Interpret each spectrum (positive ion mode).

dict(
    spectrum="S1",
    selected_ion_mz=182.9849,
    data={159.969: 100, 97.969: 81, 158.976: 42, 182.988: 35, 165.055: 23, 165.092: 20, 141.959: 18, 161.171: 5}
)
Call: Likely inorganic or metal-containing ion. Elutes at 47 s.

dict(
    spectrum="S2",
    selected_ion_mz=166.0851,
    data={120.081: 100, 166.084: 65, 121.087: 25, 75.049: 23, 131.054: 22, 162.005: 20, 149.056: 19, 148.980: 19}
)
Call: Mass differences fit CH2O2 to 120.081. Fragments with one fitting formula: 120.081 C8H10N+. Commonly read as 120.081 (phenylalanine immonium), though other structures fit. Candidate ion formulas, none certain: C9H12NO2+ (score 0.82, explains 40%). The first would be C9H11NO2 as [M+H]+. Elutes at 48 s.

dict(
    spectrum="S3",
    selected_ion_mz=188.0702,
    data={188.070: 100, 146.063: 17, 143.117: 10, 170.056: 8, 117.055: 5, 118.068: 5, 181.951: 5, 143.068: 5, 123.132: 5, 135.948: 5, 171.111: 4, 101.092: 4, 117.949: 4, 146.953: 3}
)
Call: Composition C11H10NO2+; not identified further. Elutes at 52 s.

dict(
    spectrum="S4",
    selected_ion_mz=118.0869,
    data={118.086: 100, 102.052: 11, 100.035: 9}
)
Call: Ion formula probably C5H12NO2+. Elutes at 53 s.

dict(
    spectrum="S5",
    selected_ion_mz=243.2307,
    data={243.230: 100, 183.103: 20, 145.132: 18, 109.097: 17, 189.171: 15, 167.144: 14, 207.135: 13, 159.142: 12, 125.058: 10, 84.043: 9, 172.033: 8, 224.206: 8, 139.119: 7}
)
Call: Ion formula probably C15H31O2+. This scan alone may not settle the call. Elutes at 54 s.

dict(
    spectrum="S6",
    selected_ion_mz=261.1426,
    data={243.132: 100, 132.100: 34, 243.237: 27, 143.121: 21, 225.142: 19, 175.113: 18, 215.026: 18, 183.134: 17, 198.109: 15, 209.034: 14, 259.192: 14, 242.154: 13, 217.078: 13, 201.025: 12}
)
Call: Mass differences fit H2O to 243.132, C5H7NO3 to 132.100. Elutes at 56 s.

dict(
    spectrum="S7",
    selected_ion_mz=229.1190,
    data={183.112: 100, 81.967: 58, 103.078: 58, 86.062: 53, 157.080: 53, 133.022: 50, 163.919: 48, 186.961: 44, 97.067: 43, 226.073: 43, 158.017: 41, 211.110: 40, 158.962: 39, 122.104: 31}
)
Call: Composition C10H17N2O4+; not identified further. This scan alone may not settle the call. Elutes at 56 s.

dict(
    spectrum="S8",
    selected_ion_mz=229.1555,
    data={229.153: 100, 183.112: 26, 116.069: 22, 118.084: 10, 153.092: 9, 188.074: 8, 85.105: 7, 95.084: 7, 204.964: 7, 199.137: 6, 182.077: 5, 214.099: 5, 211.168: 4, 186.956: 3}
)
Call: Composition C11H21N2O3+; not identified further. This scan alone may not settle the call. Elutes at 57 s.

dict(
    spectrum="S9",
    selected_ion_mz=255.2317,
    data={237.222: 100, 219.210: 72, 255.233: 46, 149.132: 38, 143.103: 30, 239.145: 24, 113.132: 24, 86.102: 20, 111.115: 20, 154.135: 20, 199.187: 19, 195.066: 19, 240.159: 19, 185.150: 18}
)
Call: Composition C16H31O2+; not identified further. Some main peaks are unassigned, so the spectrum may be mixed. Elutes at 59 s.

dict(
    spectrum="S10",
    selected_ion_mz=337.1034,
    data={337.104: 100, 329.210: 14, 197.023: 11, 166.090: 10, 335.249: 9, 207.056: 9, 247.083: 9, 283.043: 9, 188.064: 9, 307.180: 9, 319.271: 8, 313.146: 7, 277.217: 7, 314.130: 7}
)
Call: Ion formula probably C18H18NaO5+. Another ion of the same compound would help confirm this. Elutes at 59 s.

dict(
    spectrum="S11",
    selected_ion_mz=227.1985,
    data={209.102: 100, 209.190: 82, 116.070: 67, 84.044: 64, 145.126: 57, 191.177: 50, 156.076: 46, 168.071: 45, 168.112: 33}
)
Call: Composition C14H27O2+; not identified further. This scan alone may not settle the call. Some main peaks are unassigned, so the spectrum may be mixed. Elutes at 61 s.

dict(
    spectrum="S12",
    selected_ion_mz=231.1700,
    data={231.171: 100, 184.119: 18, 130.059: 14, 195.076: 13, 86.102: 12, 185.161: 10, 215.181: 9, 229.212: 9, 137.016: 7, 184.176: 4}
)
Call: Composition C11H23N2O3+; not identified further. This scan alone may not settle the call. Elutes at 74 s.

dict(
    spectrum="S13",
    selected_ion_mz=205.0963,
    data={188.070: (100, "C11H10NO2+ loss of NH3"), 205.097: (39, "C11H13N2O2+ (precursor)"), 189.073: 11, 146.061: (7, "C9H8NO+ loss of C2H5NO"), 159.091: 3, 144.082: 2, 170.060: 2, 118.065: 2}
)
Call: Likely Tryptophan, NC(Cc1c[nH]c2ccccc12)C(=O)O (C11H12N2O2, [M+H]+). Likely class: Indoles and derivatives. Elutes at 81 s.
Structure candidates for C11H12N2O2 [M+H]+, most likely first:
Tryptophan, NC(Cc1c[nH]c2ccccc12)C(=O)O (0.78)
other (0.22)

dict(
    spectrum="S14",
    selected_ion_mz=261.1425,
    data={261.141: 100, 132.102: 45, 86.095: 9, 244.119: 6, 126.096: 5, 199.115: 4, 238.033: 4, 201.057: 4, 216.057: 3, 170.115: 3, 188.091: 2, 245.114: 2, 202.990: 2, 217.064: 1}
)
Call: Candidate ion formulas, none certain: C11H21N2O5+ (score 0.76, explains 51%). The first would be C11H20N2O5 as [M+H]+. Assuming C11H21N2O5+: assigned ions: 245.114 C10H17N2O5+, 244.119 C11H18NO5+, 188.091 C8H14NO4+, 132.102 C6H14NO2+, 86.095 C5H12N+. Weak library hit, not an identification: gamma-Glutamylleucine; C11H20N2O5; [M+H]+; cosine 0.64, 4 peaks. Elutes at 87 s.

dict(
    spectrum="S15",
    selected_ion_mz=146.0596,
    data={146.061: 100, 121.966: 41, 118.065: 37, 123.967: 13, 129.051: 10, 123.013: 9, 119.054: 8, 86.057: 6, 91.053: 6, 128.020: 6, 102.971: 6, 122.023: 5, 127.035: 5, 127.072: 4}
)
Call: Composition C9H8NO+; not identified further. Elutes at 88 s.

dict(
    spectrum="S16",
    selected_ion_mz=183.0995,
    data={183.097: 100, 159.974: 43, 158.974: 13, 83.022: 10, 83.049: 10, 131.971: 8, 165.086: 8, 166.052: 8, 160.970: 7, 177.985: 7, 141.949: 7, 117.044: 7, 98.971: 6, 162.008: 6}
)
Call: Likely inorganic or metal-containing ion. This scan alone may not settle the call. Elutes at 89 s.

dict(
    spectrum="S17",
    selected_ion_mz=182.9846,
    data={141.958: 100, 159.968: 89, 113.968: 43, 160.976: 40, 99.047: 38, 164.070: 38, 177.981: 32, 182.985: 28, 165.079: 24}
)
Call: Likely inorganic or metal-containing ion. Elutes at 91 s.

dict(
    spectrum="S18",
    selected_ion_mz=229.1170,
    data={229.120: (100, "C10H17N2O4+ (precursor)"), 183.113: (56, "C9H15N2O2+ loss of CH2O2"), 116.071: (31, "C5H10NO2+"), 118.083: 18, 86.097: (10, "C5H12N+"), 211.105: 9, 119.093: 8, 117.097: 7, 84.047: 7, 207.995: 7, 184.117: 6, 99.114: 6, 155.116: 6, 97.992: 6}
)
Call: Tentatively Pyroglutamylvaline, CC(C)C(NC(=O)C1CCC(=O)N1)C(=O)O or a related isomer (C10H16N2O4, [M+H]+). Likely class: Carboxylic acids and derivatives. This scan alone may not settle the call. Elutes at 92 s.
Structure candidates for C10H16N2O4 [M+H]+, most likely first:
Pyroglutamylvaline, CC(C)C(NC(=O)C1CCC(=O)N1)C(=O)O (0.56)
3-(3,6-dioxo-5-propan-2-ylpiperazin-2-yl)propanoic acid, CC(C)C1NC(=O)C(CCC(=O)O)NC1=O (0.04)
other (0.40)

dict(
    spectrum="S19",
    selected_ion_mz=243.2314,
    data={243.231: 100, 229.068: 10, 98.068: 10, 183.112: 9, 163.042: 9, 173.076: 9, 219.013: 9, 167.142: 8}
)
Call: Ion formula probably C15H31O2+. Elutes at 95 s.

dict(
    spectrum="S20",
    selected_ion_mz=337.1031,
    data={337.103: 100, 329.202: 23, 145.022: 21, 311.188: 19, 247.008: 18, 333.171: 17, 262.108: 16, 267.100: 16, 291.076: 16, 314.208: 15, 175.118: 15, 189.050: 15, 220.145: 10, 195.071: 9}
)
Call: Ion formula probably C18H18NaO5+. Another ion of the same compound would help confirm this. Some main peaks are unassigned, so the spectrum may be mixed. Elutes at 97 s.

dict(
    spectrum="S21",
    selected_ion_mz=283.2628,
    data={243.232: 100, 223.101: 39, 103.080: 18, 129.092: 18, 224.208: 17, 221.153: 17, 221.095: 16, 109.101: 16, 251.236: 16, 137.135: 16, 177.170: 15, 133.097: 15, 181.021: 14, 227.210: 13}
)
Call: Ion formula probably C18H35O2+. Elutes at 103 s.

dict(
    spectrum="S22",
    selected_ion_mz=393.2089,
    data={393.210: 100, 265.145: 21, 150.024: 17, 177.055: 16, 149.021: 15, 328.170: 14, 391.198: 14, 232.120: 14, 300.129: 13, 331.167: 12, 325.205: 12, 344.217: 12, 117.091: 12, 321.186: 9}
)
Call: Ion formula probably C16H34NaO9+. Another ion of the same compound would help confirm this. Elutes at 104 s.

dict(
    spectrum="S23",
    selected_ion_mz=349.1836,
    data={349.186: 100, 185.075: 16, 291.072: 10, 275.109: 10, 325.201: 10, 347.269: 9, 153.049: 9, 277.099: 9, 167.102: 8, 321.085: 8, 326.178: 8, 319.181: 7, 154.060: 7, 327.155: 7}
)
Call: Ion formula probably C18H23F2N4O+. This scan alone may not settle the call. Elutes at 105 s.

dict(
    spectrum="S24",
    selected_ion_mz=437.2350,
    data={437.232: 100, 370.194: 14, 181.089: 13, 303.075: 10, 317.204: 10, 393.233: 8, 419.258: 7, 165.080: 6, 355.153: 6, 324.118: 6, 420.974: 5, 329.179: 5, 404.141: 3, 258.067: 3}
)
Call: Ion formula probably C18H38NaO10+. Another ion of the same compound would help confirm this. Elutes at 111 s.

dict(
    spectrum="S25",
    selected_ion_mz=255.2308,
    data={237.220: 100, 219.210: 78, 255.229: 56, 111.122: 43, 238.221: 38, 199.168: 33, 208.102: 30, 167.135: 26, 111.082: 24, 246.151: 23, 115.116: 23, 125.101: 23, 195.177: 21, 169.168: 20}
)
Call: Mass differences fit H2O to 237.220, 2 H2O to 219.210, C4H8 to 199.168. Elutes at 120 s.

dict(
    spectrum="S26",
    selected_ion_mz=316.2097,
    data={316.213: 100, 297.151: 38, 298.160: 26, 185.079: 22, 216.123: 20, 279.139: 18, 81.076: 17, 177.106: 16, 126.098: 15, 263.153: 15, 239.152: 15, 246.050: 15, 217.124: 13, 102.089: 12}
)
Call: Ion formula probably C16H30NO5+. This scan alone may not settle the call. Elutes at 122 s.

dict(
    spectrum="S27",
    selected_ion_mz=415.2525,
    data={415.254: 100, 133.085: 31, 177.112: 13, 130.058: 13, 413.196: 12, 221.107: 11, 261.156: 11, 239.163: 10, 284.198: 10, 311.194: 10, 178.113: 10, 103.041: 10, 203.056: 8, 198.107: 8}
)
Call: Composition C18H39O10+; not identified further. This scan alone may not settle the call. Elutes at 124 s.

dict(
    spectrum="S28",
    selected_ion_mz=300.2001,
    data={283.175: (100, "C12H27O7+ loss of NH3"), 284.178: 24, 133.083: 14, 177.112: 11, 300.203: (10, "C12H30NO7+ (precursor)"), 239.147: (6, "C10H23O6+ loss of C2H7NO"), 103.035: 5, 285.182: 4, 257.245: 4, 89.057: 3, 202.127: 2, 185.080: 2, 239.240: 2, 132.069: 2}
)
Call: Ion formula probably C12H30NO7+. Another ion of the same compound would help confirm this. Elutes at 126 s.

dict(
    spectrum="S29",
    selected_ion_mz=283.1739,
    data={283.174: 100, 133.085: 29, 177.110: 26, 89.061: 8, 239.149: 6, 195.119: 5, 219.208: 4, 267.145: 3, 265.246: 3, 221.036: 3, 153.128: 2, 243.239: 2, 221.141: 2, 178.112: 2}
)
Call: Composition C12H27O7+; not identified further. This scan alone may not settle the call. Elutes at 127 s.

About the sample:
Organism or sample type: Homo sapiens
MS platform: maXis
Preparation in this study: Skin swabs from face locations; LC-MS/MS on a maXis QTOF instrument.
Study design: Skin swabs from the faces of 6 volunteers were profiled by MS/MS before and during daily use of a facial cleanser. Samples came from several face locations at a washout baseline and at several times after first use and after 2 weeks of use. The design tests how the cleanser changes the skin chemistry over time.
Material: facial skin swab
Treatment: Colgate facial cleanser
Time: day 14, 4 hours after use
Study: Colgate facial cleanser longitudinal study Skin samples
